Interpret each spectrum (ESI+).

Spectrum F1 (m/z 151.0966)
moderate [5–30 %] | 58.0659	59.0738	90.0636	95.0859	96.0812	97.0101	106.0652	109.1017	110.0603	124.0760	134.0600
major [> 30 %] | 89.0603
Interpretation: Likely Triethylene glycol, OCCOCCOCCO (C6H14O4, [M+H]+). Likely class: Organooxygen compounds. A better scan would help confirm this. Estimated probability 0.74. Retention 24.2 min.
Possible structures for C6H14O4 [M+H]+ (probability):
Triethylene glycol, OCCOCCOCCO (0.74)
other (0.26)
Peaks:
89.0603 C4H9O2+ (C2H6O2 lost)

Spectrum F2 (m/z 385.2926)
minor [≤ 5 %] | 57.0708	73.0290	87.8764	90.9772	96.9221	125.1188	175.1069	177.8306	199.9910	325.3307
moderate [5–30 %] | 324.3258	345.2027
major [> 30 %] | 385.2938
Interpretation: The ion is C20H42NaO5+. Another ion of the same compound would help confirm this. Retention 24.2 min.

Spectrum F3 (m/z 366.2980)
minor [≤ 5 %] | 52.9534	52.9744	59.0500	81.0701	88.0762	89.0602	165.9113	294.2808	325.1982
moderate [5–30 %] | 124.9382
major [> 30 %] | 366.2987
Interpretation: The ion is C20H41NNaO3+. Another ion of the same compound would help confirm this. Retention 24.3 min.

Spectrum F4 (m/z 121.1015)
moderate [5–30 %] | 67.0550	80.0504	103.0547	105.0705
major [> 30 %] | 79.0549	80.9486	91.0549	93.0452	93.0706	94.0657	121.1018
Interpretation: The ion is C9H13+. Retention 24.3 min.

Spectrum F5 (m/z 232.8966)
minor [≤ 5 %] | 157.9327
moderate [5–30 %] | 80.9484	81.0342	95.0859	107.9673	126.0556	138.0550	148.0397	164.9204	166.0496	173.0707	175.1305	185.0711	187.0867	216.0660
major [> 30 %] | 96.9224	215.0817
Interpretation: No confident match or formula. Retention 24.3 min.

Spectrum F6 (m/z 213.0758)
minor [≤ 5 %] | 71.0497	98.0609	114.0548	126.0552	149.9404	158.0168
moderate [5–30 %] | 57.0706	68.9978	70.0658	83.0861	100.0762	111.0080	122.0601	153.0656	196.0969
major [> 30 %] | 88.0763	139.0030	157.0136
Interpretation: Ion formula probably C10H13O5+. Another ion of the same compound would help confirm this. Estimated probability 0.74. Retention 24.3 min.
Peaks:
157.0136 C6H5O5+ (C4H8 lost)
111.0080 C5H3O3+
83.0861 C6H11+
71.0497 C4H7O+
68.9978 C3HO2+
57.0706 C4H9+

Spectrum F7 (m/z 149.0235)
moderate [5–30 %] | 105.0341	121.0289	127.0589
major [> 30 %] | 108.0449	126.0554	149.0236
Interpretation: Ion formula probably C8H5O3+. May be an in-source fragment. Some main peaks are unassigned, so the spectrum may be mixed. Retention 24.4 min.

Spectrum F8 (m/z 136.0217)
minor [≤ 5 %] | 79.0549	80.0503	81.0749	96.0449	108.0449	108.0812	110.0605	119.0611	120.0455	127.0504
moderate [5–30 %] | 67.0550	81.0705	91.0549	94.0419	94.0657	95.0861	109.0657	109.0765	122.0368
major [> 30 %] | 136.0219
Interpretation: Ion formula probably C7H6NS+. This spectrum alone may not be enough to confirm it. Retention 24.4 min.

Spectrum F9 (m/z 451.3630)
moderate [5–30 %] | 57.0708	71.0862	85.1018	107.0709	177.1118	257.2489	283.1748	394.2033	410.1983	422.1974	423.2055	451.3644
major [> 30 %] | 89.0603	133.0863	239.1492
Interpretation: [M+H]+ of C24H50O7; a weak lead is Hexaethylene glycol monododecyl ether, CCCCCCCCCCCCOCCOCCOCCOCCOCCOCCO or something close to it. Likely class: Organooxygen compounds. Estimated probability 0.52. Retention 24.4 min.
Possible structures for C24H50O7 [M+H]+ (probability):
Hexaethylene glycol monododecyl ether, CCCCCCCCCCCCOCCOCCOCCOCCOCCOCCO (0.52)
other (0.48)
Peaks:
451.3644 C24H51O7+ precursor
257.2489 C16H33O2+
239.1492 C10H23O6+
107.0709 C4H11O3+
85.1018 C6H13+
71.0862 C5H11+
57.0708 C4H9+

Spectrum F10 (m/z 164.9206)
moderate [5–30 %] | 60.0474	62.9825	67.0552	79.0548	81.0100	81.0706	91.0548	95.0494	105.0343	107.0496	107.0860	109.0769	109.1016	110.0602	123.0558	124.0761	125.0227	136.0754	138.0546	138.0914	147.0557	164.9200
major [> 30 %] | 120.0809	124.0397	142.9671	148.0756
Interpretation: Not annotated. Retention 24.5 min.

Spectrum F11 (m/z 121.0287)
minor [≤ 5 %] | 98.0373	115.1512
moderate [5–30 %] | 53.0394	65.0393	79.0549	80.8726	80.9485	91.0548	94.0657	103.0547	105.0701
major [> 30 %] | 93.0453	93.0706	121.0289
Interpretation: The ion is C7H5O2+. Retention 24.6 min.

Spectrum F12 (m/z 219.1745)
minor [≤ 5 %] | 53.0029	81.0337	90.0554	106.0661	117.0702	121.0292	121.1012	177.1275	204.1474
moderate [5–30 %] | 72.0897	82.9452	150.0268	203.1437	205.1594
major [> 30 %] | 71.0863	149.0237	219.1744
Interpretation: The ion is C15H23O+. Estimated probability 0.99. Retention 24.7 min.
Peaks:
219.1744 C15H23O+ precursor
205.1594 C14H21O+ (CH2 lost)
203.1437 C14H19O+ (CH4 lost)
177.1275 C12H17O+ (C3H6 lost)
121.1012 C9H13+ (C6H10O lost)
117.0702 C9H9+
81.0337 C5H5O+
71.0863 C5H11+
53.0029 C3HO+

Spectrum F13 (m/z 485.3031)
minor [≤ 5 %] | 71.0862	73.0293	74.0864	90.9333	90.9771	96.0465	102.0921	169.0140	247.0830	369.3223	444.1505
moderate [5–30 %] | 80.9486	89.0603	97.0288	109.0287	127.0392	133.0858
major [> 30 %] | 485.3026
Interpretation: Fragments with one fitting formula: 127.0392 C6H7O3+, 109.0287 C6H5O2+, 102.0921 C5H12NO+, 97.0288 C5H5O2+, 89.0603 C4H9O2+, 71.0862 C5H11+. Retention 24.7 min.

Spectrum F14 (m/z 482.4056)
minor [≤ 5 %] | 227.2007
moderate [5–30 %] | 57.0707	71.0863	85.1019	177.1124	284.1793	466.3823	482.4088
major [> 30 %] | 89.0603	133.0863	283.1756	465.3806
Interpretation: Ion C25H56NO7+, likely [M+NH4]+ of C25H52O7; structure open. Likely class: Organooxygen compounds. Estimated probability 0.87. Retention 24.8 min.
Possible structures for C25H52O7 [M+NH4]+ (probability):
CCCCCCCCCCCCCOCCOCCOCCOCCOCCOCCO (0.28)
CCCCCCCCCCCC(C)OCCOCCOCCOCCOCCOCCO (in silico) (0.06)
other (0.66)
Peaks:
482.4088 C25H56NO7+ precursor
465.3806 C25H53O7+ (NH3 lost)
283.1756 C12H27O7+
227.2007 C14H27O2+
85.1019 C6H13+
71.0863 C5H11+
57.0707 C4H9+

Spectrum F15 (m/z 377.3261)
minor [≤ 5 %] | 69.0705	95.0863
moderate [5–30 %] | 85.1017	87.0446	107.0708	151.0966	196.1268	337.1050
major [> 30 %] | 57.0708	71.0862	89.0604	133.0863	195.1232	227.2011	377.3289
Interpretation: [M+H]+ of C21H44O5; a weak lead is 2-[2-[2-(2-tridecoxyethoxy)ethoxy]ethoxy]ethanol, CCCCCCCCCCCCCOCCOCCOCCOCCO or something close to it. Likely class: Organooxygen compounds. Estimated probability 0.52. Retention 24.8 min.
Possible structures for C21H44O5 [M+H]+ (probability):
2-[2-[2-(2-tridecoxyethoxy)ethoxy]ethoxy]ethanol, CCCCCCCCCCCCCOCCOCCOCCOCCO (0.34)
other (0.66)
Peaks:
377.3289 C21H45O5+ precursor
195.1232 C8H19O5+
151.0966 C6H15O4+
107.0708 C4H11O3+
95.0863 C7H11+
87.0446 C4H7O2+
85.1017 C6H13+
71.0862 C5H11+
69.0705 C5H9+
57.0708 C4H9+

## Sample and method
Organism or sample type: Cyrtopodium glutiniferum
Mass spectrometer: Q Exactive Plus
Preparation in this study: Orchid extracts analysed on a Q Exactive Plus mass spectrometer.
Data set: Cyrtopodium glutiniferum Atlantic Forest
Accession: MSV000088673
